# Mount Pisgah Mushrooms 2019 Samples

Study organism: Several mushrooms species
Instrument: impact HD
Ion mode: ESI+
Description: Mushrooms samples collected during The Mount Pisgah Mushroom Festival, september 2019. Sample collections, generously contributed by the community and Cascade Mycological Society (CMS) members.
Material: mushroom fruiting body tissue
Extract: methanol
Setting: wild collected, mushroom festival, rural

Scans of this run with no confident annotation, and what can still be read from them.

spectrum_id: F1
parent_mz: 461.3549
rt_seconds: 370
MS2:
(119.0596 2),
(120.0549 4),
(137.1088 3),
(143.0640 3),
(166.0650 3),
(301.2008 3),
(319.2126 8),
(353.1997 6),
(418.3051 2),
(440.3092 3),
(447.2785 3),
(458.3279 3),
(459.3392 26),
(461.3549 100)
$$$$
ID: Low-mass fragments fit 120.0549 C6H6N3+, 119.0596 C7H7N2+. No formula scored well. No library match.

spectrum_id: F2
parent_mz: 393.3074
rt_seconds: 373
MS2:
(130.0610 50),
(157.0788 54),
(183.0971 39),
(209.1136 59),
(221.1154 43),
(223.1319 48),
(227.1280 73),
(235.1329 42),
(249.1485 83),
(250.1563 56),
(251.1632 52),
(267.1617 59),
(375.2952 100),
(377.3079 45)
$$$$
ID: Neutral losses: H2O to 375.2952. No formula scored well. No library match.

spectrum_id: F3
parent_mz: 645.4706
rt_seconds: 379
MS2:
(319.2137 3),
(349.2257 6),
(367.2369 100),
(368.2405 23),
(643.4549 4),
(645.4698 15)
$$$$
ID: Ion formula probably C37H66NaO7+. A better scan would help confirm this. Much of the strong signal is not assigned to this ion.
